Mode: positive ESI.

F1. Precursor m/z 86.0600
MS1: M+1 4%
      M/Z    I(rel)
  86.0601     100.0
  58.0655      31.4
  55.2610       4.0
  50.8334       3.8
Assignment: Ion formula C4H8NO+; adduct and structure open. A better scan would help confirm this. Observed at 29.9 min. Collision energy 53.
Assigned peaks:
  58.0655 C3H8N+
  86.0601 precursor
Structure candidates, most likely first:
  1,3-dimethylaziridin-2-one, CC1C(=O)N1C as [M+H]+, p=13%
  3-ethylaziridin-2-one, CCC1NC1=O as [M+H]+, p=4%
  1,1-dimethylaziridin-1-ium-2-one, C[N+]1(C)CC1=O as [M]+, p=3%
  other, p=80%

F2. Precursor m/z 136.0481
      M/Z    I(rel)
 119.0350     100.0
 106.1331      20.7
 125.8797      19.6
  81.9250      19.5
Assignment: Ion formula C4H7N3NaO+; adduct and structure open. This ion alone may not settle the call. The spectrum may be mixed. Observed at 30.0 min. Collision energy 53.

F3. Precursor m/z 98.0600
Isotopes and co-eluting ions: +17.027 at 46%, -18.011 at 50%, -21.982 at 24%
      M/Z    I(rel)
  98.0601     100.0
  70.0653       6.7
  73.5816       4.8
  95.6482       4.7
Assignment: Ion formula C5H8NO+; adduct and structure open. A better scan would help confirm this. Observed at 30.0 min. Collision energy 53.

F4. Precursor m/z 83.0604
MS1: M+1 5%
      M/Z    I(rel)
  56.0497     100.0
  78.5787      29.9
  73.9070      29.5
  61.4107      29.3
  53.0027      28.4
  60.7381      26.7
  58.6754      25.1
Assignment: Likely formula C4H6N2 ([M+H]+, ion C4H7N2+). Some main peaks are unassigned, so the spectrum may be mixed. Observed at 30.0 min. Collision energy 53.

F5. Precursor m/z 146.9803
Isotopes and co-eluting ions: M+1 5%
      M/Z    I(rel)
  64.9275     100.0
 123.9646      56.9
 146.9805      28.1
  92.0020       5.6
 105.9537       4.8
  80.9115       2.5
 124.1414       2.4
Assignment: Likely inorganic or metal-containing ion. Observed at 30.0 min. Collision energy 53.

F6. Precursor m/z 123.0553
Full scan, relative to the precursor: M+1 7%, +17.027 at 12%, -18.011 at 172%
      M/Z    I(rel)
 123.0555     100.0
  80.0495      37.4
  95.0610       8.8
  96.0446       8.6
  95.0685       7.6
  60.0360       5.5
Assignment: Likely formula C6H6N2O ([M+H]+, ion C6H7N2O+). Observed at 30.1 min. Collision energy 53.
Assigned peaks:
  80.0495 C5H6N+
  95.0610 C5H7N2+
  96.0446 C5H6NO+
  123.0555 precursor
Structure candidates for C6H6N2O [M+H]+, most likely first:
  Nicotinamide, NC(=O)c1cccnc1, p=30%
  Isonicotinamide, NC(=O)c1ccncc1, p=16%
  other, p=54%

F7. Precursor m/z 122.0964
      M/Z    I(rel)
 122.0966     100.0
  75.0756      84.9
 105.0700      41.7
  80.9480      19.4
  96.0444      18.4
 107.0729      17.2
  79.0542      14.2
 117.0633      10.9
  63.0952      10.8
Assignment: Likely formula C8H11N ([M+H]+, ion C8H12N+). The spectrum may be mixed. Observed at 30.1 min. Collision energy 53.

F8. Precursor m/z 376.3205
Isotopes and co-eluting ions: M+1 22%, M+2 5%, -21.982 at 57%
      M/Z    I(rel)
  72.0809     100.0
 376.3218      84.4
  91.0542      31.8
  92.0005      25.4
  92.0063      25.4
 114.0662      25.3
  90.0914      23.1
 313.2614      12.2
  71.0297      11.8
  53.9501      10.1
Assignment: Likely formula C24H41NO2 ([M+H]+, ion C24H42NO2+). A better scan would help confirm this. Observed at 30.1 min. Collision energy 53.
Assigned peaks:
  72.0809 C4H10N+
  90.0914 C4H12NO+
  91.0542 C7H7+
  376.3218 precursor
Structure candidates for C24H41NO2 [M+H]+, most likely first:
  CCCCCC=CCC=CCC=CCC=CCCCC(=O)OCCN(C)C, p=44%
  CCCCCCC#CC1CCCC1CC=CCCCC(=O)OCCN(C)C, p=13%
  N-(4-hydroxybutyl)icosa-5,8,11,14-tetraenamide, CCCCCC=CCC=CCC=CCC=CCCCC(=O)NCCCCO, p=6%
  other, p=37%

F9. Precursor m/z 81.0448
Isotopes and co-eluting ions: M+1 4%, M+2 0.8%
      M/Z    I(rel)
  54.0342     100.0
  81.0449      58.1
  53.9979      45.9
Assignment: Tentative composition C4H5N2+. Observed at 30.1 min. Collision energy 53.
Assigned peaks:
  54.0342 C3H4N+
  81.0449 precursor
Structure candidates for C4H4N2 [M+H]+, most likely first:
  Pyrimidine, c1cncnc1, p=33%
  Pyrazine, c1cnccn1, p=5%
  other, p=62%

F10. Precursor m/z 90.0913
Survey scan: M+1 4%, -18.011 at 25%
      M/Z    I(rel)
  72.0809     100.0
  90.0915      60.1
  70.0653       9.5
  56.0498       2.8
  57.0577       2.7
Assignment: Likely Dimethylethanolamine, CN(C)CCO (C4H11NO, [M+H]+). Class: Organonitrogen compounds. Observed at 30.1 min. Collision energy 53.
Assigned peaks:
  72.0809 C4H10N+
  90.0915 precursor
Structure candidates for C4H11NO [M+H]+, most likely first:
  Dimethylethanolamine, CN(C)CCO, p=77%
  other, p=23%

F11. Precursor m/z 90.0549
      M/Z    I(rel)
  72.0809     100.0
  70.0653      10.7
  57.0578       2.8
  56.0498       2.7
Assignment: Ion formula C3H8NO2+; adduct and structure open. Some main peaks are unassigned, so the spectrum may be mixed. The spectrum may be mixed. Observed at 30.1 min. Collision energy 53.

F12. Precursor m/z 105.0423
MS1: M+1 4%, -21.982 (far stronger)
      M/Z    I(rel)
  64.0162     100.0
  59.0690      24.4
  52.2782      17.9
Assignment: Tentative composition C4H6N2Na+. Observed at 30.1 min. Collision energy 53.
Assigned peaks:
  64.0162 C2H3NNa+

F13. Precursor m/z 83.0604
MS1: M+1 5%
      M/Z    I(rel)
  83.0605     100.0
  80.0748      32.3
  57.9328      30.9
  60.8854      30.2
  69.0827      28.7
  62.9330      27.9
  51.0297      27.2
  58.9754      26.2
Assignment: Ion formula C4H7N2+; adduct and structure open. A better scan would help confirm this. Some main peaks are unassigned, so the spectrum may be mixed. Observed at 30.2 min. Collision energy 53.

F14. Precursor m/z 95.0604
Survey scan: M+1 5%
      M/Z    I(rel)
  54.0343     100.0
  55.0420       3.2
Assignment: Ion formula C5H7N2+; adduct and structure open. Observed at 30.2 min. Collision energy 53.
Assigned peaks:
  54.0343 C3H4N+

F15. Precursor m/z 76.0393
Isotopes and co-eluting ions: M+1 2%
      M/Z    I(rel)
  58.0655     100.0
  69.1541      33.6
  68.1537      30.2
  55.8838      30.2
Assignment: Tentative composition C2H6NO2+. A better scan would help confirm this. Some main peaks are unassigned, so the spectrum may be mixed. Observed at 30.2 min. Collision energy 53.

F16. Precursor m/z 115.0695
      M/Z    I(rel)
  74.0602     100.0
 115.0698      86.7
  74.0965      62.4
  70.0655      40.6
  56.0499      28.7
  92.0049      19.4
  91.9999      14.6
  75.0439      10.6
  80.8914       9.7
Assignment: Tentative composition C4H8N3O+. The selected precursor is its M+1 isotope peak. Observed at 30.2 min. Collision energy 53.

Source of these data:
Species: Mus musculus
Acquired on: Thermo Q Exactive Orbitrap
Sample metadata: time: 4 h after injection; treatment: vehicle (saline); material: duodenum intestinal content; sample source: Intestinal content; treatment group: Vehicle; chromatography: HILIC; Merck SeQuant ZIC-HILIC (150 x 2.1 mm, 5 µm)
Title: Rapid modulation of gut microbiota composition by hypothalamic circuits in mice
